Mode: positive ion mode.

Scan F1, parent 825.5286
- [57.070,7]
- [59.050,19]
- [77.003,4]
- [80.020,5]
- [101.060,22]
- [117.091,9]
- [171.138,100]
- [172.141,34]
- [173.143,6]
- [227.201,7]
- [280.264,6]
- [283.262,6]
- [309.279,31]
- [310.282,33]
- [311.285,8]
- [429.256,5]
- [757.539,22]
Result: Fragments with one fitting formula: 101.060 C5H9O2+, 59.050 C3H7O+, 57.070 C4H9+. Elutes at 9.4 min.

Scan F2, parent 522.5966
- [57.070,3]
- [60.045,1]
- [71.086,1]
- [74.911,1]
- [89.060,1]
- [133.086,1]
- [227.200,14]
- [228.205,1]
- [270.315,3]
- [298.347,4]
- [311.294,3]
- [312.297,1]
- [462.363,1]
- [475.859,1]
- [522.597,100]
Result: Best ion formula, uncertain: C36H76N+. Elutes at 9.1 min.

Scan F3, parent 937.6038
- [67.055,30] (C5H7+)
- [69.070,12] (C5H9+)
- [71.086,13] (C5H11+)
- [79.054,36] (C6H7+)
- [81.070,31] (C6H9+)
- [85.101,11] (C6H13+)
- [87.044,51] (C4H7O2+)
- [89.060,100] (C4H9O2+)
- [91.054,35] (C7H7+)
- [93.070,12] (C7H9+)
- [95.086,32] (C7H11+)
- [117.070,32] (C9H9+)
- [119.086,32] (C9H11+)
- [129.070,11] (C10H9+)
- [131.086,26] (C10H11+)
- [133.086,33]
- [133.101,12]
- [135.116,11] (C10H15+)
- [143.086,13] (C11H11+)
- [145.101,23] (C11H13+)
- [275.109,11] (C10H20NaO7+)
- [937.601,28] (C46H90NaO17+ precursor)
Result: Likely formula C46H90O17 ([M+Na]+, ion C46H90NaO17+). Class: Carboxylic acids and derivatives. Another ion of the same compound would help confirm this. Confidence 0.89. Elutes at 8.4 min.

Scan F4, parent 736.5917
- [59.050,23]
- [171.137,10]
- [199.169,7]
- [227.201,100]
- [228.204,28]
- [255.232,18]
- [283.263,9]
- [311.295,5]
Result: Candidate ion formulas, none certain: C40H82NO10+ 0.78. Assuming C40H82NO10+: fragments: 311.295 C20H39O2+, 283.263 C18H35O2+, 255.232 C16H31O2+, 227.201 C14H27O2+, 199.169 C12H23O2+, 171.137 C10H19O2+, 59.050 C3H7O+. Elutes at 9.4 min.

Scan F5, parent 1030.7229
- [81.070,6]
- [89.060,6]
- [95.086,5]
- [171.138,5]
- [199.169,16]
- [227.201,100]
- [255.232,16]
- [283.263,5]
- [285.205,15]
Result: Fragments with one fitting formula: 171.138 C10H19O2+, 89.060 C4H9O2+, 81.070 C6H9+. Elutes at 9.1 min.

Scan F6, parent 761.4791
- [57.034,5] (C3H5O+)
- [59.050,100] (C3H7O+)
- [71.086,4] (C5H11+)
- [81.031,14]
- [87.044,6] (C4H7O2+)
- [89.060,14] (C4H9O2+)
- [95.085,6] (C7H11+)
- [103.075,13] (C5H11O2+)
- [117.091,7] (C6H13O2+)
- [131.070,52] (C6H11O3+)
- [133.086,5]
- [145.101,4] (C11H13+)
- [184.073,25] (C9H12O4+•)
- [309.278,17] (C20H37O2+)
- [485.298,4]
- [616.384,5]
- [761.485,28] (C38H74KO12+ precursor)
Result: Best ion formula, uncertain: C38H74KO12+. Another ion of the same compound would help confirm this. Confidence 0.59. Elutes at 8.5 min.

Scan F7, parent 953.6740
- [57.070,15] (C4H9+)
- [67.054,34] (C5H7+)
- [71.086,15] (C5H11+)
- [79.054,23] (C6H7+)
- [81.070,46] (C6H9+)
- [87.044,15] (C4H7O2+)
- [89.060,57] (C4H9O2+)
- [91.054,24] (C7H7+)
- [93.070,32] (C7H9+)
- [95.085,38] (C7H11+)
- [105.070,27] (C8H9+)
- [107.085,23] (C8H11+)
- [109.101,22] (C8H13+)
- [119.086,22] (C9H11+)
- [121.101,25] (C9H13+)
- [131.085,28] (C10H11+)
- [133.086,34]
- [145.101,25] (C11H13+)
- [199.169,100] (C12H23O2+)
- [227.201,28] (C14H27O2+)
- [323.257,53]
- [324.261,23]
Result: Likely formula C48H98O16 ([M+Na]+, ion C48H98NaO16+). Another ion of the same compound would help confirm this. Confidence 0.80. Elutes at 8.8 min.

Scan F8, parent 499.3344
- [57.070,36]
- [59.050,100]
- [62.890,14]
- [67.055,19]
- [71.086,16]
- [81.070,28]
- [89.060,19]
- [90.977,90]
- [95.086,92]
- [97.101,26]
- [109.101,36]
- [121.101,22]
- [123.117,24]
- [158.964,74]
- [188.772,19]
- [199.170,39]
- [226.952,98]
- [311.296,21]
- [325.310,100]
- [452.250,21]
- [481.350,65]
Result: Fragments with one fitting formula: 123.117 C9H15+, 121.101 C9H13+, 109.101 C8H13+, 97.101 C7H13+, 95.086 C7H11+, 89.060 C4H9O2+, 81.070 C6H9+, 71.086 C5H11+, 67.055 C5H7+, 59.050 C3H7O+, 57.070 C4H9+. Often a marker: 89.060 (polyethylene glycol unit); isomers are possible. Elutes at 8.7 min.

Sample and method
Organism or sample type: Homo sapiens
Mass spectrometer: Q Exactive
Study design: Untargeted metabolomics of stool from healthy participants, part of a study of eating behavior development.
Extract: ethanol-water (9:1)
Clinical group: healthy
Material: stool
Method: C18 RP-UHPLC, Q Exactive, positive mode
Data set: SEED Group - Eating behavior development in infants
